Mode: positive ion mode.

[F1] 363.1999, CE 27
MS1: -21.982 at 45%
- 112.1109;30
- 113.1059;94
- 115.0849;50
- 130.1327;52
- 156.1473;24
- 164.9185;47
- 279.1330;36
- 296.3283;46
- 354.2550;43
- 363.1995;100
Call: Low-mass fragments fit 156.1473 C8H18N3+, 130.1327 C6H16N3+, 115.0849 C5H11N2O+, 113.1059 C6H13N2+, 112.1109 C7H14N+. Retention 386 s.

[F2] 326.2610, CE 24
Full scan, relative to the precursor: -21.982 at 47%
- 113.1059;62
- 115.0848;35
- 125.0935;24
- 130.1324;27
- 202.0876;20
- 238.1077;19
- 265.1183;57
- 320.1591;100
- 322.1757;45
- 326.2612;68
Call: Low-mass fragments fit 130.1324 C6H16N3+, 115.0848 C5H11N2O+, 113.1059 C6H13N2+. Retention 388 s.

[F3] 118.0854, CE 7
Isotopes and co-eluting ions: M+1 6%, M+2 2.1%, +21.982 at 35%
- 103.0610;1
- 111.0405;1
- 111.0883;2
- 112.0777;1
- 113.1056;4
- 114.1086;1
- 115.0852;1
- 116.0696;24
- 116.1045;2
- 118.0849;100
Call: The ion is C5H12NO2+. A better scan would help confirm this. Retention 389 s.

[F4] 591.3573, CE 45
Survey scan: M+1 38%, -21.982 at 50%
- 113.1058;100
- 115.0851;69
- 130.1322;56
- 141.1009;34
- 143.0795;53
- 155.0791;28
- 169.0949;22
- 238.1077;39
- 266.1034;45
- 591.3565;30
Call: Low-mass fragments fit 143.0795 C6H11N2O2+, 130.1322 C6H16N3+, 115.0851 C5H11N2O+, 113.1058 C6H13N2+. Retention 390 s.

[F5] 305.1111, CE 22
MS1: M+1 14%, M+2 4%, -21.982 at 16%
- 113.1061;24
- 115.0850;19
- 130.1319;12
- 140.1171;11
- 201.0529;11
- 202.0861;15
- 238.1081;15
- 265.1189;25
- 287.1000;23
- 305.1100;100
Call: Best ion formula, uncertain: C10H22N2NaO5S+. Another ion of the same compound would help confirm this. Retention 392 s.
Peaks:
- 113.1061: C6H13N2+ (loss of C4H9NaO5S)
- 115.0850: C5H11N2O+ (loss of C5H11NaO4S)
- 202.0861: C7H17NNaO2S+ (loss of C3H5NO3)
- 238.1081: C9H20NO4S+ (loss of CH2NNaO)
- 265.1189: C10H21N2O4S+ (loss of HNaO)
- 287.1000: C10H20N2NaO4S+ (loss of H2O)
- 305.1100: C10H22N2NaO5S+ precursor

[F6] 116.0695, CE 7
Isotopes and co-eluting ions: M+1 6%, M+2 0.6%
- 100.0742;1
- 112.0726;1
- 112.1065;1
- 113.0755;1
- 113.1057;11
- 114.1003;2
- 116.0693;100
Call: The ion is C5H10NO2+. A better scan would help confirm this. Retention 392 s.

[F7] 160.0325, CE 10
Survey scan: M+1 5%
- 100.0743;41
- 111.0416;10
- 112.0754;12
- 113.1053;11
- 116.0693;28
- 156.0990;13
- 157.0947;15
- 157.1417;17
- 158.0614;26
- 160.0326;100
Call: Not annotated. Retention 392 s.

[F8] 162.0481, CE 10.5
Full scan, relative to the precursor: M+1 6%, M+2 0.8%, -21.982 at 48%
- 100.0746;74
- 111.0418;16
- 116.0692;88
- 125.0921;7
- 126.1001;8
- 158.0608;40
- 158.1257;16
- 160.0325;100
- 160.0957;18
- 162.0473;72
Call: Unassigned. Retention 393 s.

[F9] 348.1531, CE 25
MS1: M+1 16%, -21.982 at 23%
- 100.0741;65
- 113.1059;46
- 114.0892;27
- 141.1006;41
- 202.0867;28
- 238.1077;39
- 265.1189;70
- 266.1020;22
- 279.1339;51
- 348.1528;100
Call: Low-mass fragments fit 113.1059 C6H13N2+. Retention 393 s.

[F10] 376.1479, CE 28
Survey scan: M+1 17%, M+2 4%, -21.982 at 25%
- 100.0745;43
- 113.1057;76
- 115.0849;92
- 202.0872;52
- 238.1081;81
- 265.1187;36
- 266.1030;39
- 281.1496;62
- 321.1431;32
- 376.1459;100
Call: Low-mass fragments fit 115.0849 C5H11N2O+, 113.1057 C6H13N2+. Retention 393 s.

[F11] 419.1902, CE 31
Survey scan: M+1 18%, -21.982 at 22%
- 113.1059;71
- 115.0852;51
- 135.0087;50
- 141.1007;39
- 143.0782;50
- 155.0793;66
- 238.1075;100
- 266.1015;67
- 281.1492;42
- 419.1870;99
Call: Low-mass fragments fit 115.0852 C5H11N2O+, 113.1059 C6H13N2+. Retention 395 s.

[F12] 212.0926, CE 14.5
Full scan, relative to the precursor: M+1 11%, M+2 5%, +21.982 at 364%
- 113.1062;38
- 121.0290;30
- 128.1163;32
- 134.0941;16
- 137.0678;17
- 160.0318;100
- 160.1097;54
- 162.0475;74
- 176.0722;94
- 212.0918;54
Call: Mass differences fit 2 H2O to 176.0722, C3H9NO2 to 121.0290. Retention 396 s.

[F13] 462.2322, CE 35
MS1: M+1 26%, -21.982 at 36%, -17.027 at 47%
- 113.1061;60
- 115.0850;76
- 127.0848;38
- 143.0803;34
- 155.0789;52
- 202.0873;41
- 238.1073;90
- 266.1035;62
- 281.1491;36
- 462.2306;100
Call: Low-mass fragments fit 143.0803 C6H11N2O2+, 115.0850 C5H11N2O+, 113.1061 C6H13N2+. Retention 396 s.

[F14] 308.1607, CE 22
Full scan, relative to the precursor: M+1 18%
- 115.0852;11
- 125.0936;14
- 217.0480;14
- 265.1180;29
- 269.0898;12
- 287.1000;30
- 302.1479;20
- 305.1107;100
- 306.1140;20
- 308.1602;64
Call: Likely metal adduct ion. Retention 396 s.

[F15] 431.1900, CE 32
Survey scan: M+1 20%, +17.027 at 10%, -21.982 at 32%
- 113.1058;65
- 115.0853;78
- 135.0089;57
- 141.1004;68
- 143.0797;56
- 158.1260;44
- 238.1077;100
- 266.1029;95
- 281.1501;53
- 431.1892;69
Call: Low-mass fragments fit 143.0797 C6H11N2O2+, 115.0853 C5H11N2O+, 113.1058 C6H13N2+. Retention 396 s.

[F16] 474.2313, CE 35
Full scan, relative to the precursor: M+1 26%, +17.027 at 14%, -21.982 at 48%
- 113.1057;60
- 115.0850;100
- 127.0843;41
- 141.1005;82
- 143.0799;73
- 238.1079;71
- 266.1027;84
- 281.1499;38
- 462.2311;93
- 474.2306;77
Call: Low-mass fragments fit 143.0799 C6H11N2O2+, 115.0850 C5H11N2O+, 113.1057 C6H13N2+. Retention 397 s.

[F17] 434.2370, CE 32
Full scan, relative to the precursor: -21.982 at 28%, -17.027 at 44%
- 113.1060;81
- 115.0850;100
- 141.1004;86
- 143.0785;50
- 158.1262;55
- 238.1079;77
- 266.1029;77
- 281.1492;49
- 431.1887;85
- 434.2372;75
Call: Low-mass fragments fit 115.0850 C5H11N2O+, 113.1060 C6H13N2+. Retention 397 s.

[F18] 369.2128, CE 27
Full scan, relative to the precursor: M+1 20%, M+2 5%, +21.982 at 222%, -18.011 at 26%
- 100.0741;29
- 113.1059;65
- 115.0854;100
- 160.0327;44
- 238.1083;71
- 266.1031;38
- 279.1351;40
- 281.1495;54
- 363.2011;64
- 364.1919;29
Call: Low-mass fragments fit 115.0854 C5H11N2O+, 113.1059 C6H13N2+. Retention 399 s.

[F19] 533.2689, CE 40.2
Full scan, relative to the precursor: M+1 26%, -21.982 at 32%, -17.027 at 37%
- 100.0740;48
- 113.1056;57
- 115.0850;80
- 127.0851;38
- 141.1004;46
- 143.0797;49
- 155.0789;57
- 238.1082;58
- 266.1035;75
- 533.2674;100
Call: Low-mass fragments fit 143.0797 C6H11N2O2+, 115.0850 C5H11N2O+, 113.1056 C6H13N2+. Retention 400 s.

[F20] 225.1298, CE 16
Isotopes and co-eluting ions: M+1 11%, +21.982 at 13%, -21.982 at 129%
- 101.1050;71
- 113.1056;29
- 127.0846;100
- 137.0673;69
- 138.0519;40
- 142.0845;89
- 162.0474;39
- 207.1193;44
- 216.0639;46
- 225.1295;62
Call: Best ion formula, uncertain: C8H18N4NaO2+. Another ion of the same compound would help confirm this. Retention 400 s.
Peaks:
- 113.1056: C6H13N2+ (loss of C2H5N2NaO2)
- 127.0846: C6H11N2O+ (loss of C2H7N2NaO)
- 137.0673: C5H10N2NaO+ (loss of C3H8N2O)
- 138.0519: C5H9NNaO2+ (loss of C3H9N3)
- 142.0845: C7H12NO2+ (loss of CH6N3Na)
- 207.1193: C8H16N4NaO+ (loss of H2O)
- 225.1295: C8H18N4NaO2+ precursor

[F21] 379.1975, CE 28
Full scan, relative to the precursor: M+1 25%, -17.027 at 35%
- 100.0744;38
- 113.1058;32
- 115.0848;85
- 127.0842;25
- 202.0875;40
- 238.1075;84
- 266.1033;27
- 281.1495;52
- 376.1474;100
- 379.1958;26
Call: Low-mass fragments fit 115.0848 C5H11N2O+, 113.1058 C6H13N2+. Retention 400 s.

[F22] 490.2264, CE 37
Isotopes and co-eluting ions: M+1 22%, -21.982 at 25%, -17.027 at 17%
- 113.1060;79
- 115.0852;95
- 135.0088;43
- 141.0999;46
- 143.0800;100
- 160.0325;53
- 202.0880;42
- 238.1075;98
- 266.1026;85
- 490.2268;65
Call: Low-mass fragments fit 143.0800 C6H11N2O2+, 115.0852 C5H11N2O+, 113.1060 C6H13N2+. Retention 400 s.

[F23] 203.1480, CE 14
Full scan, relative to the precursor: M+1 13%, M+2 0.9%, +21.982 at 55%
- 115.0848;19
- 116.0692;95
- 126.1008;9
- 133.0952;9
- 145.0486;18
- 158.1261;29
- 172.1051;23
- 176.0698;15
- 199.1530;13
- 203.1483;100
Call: C8H19N4O2+; most likely C8H18N4O2 as [M+H]+. No structure assigned. A better scan would help confirm this. Retention 403 s.
Chance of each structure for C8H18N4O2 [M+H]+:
- Symmetric dimethylarginine, CN=C(NC)NCCCC(N)C(=O)O, p=0.17
- something else, p=0.83
Peaks:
- 115.0848: C5H11N2O+ (loss of C3H8N2O)
- 116.0692: C5H10NO2+ (loss of C3H9N3)
- 126.1008: C6H12N3+ (loss of C2H7NO2)
- 133.0952: C5H13N2O2+ (loss of C3H6N2)
- 203.1483: C8H19N4O2+ precursor

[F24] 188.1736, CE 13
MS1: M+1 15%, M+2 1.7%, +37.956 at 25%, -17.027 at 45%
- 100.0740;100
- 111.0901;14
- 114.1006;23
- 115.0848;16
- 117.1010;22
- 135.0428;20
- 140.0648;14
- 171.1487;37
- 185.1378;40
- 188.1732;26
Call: Best ion formula, uncertain: C9H22N3O+. This spectrum alone may not be enough to confirm it. Retention 404 s.
Chance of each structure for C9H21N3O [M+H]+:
- N1-Acetylspermidine, CC(=O)NCCCNCCCCN, p=0.24
- something else, p=0.76
Peaks:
- 100.0740: C5H10NO+ (loss of C4H12N2)
- 111.0901: C6H11N2+ (loss of C3H11NO)
- 115.0848: C5H11N2O+ (loss of C4H11N)
- 117.1010: C5H13N2O+ (loss of C4H9N)
- 171.1487: C9H19N2O+ (loss of NH3)
- 188.1732: C9H22N3O+ precursor

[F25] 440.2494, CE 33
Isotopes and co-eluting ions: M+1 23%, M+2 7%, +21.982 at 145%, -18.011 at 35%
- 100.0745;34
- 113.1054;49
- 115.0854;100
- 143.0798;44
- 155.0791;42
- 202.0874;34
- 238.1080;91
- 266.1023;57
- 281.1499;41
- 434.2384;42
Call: Low-mass fragments fit 143.0798 C6H11N2O2+, 115.0854 C5H11N2O+. Retention 406 s.

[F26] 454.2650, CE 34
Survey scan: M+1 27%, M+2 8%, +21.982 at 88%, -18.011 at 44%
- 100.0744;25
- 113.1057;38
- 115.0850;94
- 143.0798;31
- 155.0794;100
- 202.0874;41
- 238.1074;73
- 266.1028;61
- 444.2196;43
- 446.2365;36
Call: Low-mass fragments fit 143.0798 C6H11N2O2+, 115.0850 C5H11N2O+, 113.1057 C6H13N2+. Retention 406 s.

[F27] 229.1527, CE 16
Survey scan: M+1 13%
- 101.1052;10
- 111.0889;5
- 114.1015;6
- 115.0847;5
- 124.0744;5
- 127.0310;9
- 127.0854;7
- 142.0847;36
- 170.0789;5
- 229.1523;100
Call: Best ion formula, uncertain: C11H21N2O3+. A better scan would help confirm this. Retention 406 s.
Peaks:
- 115.0847: C5H11N2O+ (loss of C6H10O2)
- 124.0744: C7H10NO+ (loss of C4H11NO2)
- 127.0854: C6H11N2O+ (loss of C5H10O2)
- 142.0847: C7H12NO2+ (loss of C4H9NO)
- 170.0789: C8H12NO3+ (loss of C3H9N)
- 229.1523: C11H21N2O3+ precursor

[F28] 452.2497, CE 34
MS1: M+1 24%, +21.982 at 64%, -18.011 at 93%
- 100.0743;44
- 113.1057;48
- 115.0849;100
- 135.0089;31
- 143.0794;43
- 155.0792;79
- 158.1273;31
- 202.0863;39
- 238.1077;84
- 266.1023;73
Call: Low-mass fragments fit 158.1273 C7H16N3O+, 143.0794 C6H11N2O2+, 115.0849 C5H11N2O+, 113.1057 C6H13N2+. Retention 410 s.

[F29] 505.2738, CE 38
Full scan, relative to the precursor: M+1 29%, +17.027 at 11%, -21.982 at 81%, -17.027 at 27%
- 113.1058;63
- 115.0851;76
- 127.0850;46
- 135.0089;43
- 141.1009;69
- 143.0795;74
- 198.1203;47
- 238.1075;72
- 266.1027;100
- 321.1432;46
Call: Low-mass fragments fit 143.0795 C6H11N2O2+, 115.0851 C5H11N2O+, 113.1058 C6H13N2+. Retention 410 s.

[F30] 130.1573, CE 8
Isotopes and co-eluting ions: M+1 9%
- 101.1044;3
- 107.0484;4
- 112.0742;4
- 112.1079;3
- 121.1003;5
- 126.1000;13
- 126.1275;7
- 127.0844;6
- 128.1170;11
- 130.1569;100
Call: No confident match or formula. Retention 413 s.

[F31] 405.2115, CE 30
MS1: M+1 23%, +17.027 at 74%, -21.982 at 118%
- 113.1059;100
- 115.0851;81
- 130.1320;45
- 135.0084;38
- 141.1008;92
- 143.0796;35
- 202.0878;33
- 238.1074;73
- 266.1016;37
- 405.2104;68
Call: Low-mass fragments fit 143.0796 C6H11N2O2+, 130.1320 C6H16N3+, 115.0851 C5H11N2O+, 113.1059 C6H13N2+. Retention 414 s.

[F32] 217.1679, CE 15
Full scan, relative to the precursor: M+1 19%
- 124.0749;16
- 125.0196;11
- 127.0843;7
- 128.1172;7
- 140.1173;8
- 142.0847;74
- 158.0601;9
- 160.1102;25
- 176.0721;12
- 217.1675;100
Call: Best ion formula, uncertain: C14H21N2+. This spectrum alone may not be enough to confirm it. Retention 414 s.

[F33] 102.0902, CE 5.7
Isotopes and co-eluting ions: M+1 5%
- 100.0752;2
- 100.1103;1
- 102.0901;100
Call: Best ion formula, uncertain: C5H12NO+. Retention 416 s.

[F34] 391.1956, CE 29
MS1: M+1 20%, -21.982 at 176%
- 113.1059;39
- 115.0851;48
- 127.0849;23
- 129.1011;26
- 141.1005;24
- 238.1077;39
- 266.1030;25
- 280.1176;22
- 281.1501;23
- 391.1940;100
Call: Low-mass fragments fit 115.0851 C5H11N2O+, 113.1059 C6H13N2+. Retention 417 s.

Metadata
Species: Homo sapiens
MS platform: Agilent 6550 QTOF
Sample: method: HILIC positive mode; material: follicular fluid; sample source: Follicular fluid; fertility status: Control
Dataset: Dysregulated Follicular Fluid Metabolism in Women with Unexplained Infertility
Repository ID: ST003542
